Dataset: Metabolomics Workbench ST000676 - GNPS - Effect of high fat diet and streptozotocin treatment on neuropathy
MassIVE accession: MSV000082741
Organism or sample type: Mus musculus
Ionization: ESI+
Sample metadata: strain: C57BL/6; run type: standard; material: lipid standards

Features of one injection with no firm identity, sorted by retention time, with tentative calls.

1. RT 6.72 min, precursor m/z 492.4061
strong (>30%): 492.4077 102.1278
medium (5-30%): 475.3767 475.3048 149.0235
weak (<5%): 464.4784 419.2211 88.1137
Best ion formula, uncertain: C30H54NO4+. A better scan would help confirm this. Estimated probability 0.78.
Fragment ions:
m/z 149.0235 C8H5O3+
m/z 475.3767 C30H51O4+ loss of NH3
m/z 492.4077 C30H54NO4+ precursor

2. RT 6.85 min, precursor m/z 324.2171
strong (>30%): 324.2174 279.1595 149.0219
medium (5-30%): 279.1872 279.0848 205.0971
Best ion formula, uncertain: C18H30NO4+. Estimated probability 0.52.
Fragment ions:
m/z 149.0219 C8H5O3+
m/z 279.1595 C16H23O4+ loss of C2H7N
m/z 324.2174 C18H30NO4+ precursor

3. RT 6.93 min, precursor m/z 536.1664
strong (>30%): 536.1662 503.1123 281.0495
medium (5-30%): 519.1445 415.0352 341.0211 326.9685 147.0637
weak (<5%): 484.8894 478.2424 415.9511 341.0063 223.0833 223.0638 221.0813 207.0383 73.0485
Likely siloxane background ion. Estimated probability 0.95.

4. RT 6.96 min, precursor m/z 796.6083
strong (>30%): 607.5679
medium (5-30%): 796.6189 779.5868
C42H87NO10P+; most likely C42H83O10P as [M+NH4]+. No structure assigned. A better scan would help confirm this. Estimated probability 0.78.
Fragment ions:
m/z 607.5679 C39H75O4+

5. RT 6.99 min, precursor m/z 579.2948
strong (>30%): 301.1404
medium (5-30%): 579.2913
Best ion formula, uncertain: C32H44NaO8+. Estimated probability 0.73.

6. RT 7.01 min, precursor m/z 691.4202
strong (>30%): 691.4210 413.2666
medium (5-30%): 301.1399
Best ion formula, uncertain: C40H60NaO8+. A better scan would help confirm this. Estimated probability 0.82.

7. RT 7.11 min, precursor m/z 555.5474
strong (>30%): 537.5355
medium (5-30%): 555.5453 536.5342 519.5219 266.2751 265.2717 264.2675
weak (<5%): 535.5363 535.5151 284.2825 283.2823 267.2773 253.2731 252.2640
Candidate ion formulas, none certain: C34H71N2O3+ (56% of fragment height). If right, neutral C34H70N2O3, [M+H]+. Assuming C34H71N2O3+: main product ions: 537.5355 C34H69N2O2+, 519.5219 C34H67N2O+, 264.2675 C18H34N+. Losses from the precursor: H2O to 537.5355.

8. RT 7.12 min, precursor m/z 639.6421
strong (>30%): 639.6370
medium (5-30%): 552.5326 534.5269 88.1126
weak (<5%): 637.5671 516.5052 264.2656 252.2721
Candidate ion formulas, none certain: C40H83N2O3+ (60% of fragment height). Low-mass fragments fit 88.1126 C5H14N+.

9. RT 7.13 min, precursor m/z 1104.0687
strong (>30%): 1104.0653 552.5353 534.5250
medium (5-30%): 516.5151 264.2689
Best ion formula, uncertain: C70H139N2O6+. Much of the strong signal is not assigned to this ion.

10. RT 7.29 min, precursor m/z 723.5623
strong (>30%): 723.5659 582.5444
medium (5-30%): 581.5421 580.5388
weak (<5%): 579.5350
Best ion formula, uncertain: C38H80N2O8P+. Another ion of the same compound would help confirm this. Estimated probability 0.61.
Fragment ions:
m/z 582.5444 C36H72NO4+
m/z 723.5659 C38H80N2O8P+ precursor

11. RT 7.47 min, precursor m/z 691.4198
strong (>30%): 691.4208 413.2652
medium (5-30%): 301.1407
Best ion formula, uncertain: C40H60NaO8+. A better scan would help confirm this. Estimated probability 0.80.

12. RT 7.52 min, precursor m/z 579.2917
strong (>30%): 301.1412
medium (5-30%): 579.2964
Best ion formula, uncertain: C32H44NaO8+. A better scan would help confirm this. Estimated probability 0.79.

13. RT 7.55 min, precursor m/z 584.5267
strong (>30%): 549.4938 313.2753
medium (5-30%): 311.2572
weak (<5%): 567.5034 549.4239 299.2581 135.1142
Composition C35H70NO5+; not identified further. A better scan would help confirm this.

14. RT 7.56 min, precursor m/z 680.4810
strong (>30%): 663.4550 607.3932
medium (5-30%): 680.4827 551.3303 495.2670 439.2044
Tentatively Tris(2,4-di-tert-butylphenyl)phosphate, CC(C)(C)c1ccc(OP(=O)(Oc2ccc(C(C)(C)C)cc2C(C)(C)C)Oc2ccc(C(C)(C)C)cc2C(C)(C)C)c(C(C)(C)C)c1 (C42H63O4P, [M+NH4]+). Estimated probability 0.61.
Fragment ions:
m/z 439.2044 C26H32O4P+
m/z 495.2670 C30H40O4P+
m/z 551.3303 C34H48O4P+
m/z 607.3932 C38H56O4P+ loss of C4H11N
m/z 663.4550 C42H64O4P+ loss of NH3
m/z 680.4827 C42H67NO4P+ precursor
Possible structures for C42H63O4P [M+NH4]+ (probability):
Tris(2,4-di-tert-butylphenyl)phosphate, CC(C)(C)c1ccc(OP(=O)(Oc2ccc(C(C)(C)C)cc2C(C)(C)C)Oc2ccc(C(C)(C)C)cc2C(C)(C)C)c(C(C)(C)C)c1: 0.61
tris(3,5-ditert-butylphenyl) phosphate, CC(C)(C)c1cc(OP(=O)(Oc2cc(C(C)(C)C)cc(C(C)(C)C)c2)Oc2cc(C(C)(C)C)cc(C(C)(C)C)c2)cc(C(C)(C)C)c1: 0.04
not listed: 0.35

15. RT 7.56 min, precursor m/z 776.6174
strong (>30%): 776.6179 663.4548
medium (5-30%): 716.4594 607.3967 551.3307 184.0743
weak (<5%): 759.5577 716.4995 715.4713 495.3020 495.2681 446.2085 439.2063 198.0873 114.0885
Best ion formula, uncertain: C43H87NO8P+. A better scan would help confirm this.

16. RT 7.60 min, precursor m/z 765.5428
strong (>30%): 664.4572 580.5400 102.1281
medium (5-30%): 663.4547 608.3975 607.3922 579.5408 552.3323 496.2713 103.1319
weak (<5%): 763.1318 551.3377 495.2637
Best ion formula, uncertain: C44H78O8P+. Another ion of the same compound would help confirm this. Estimated probability 0.70.
Fragment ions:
m/z 663.4547 C42H64O4P+
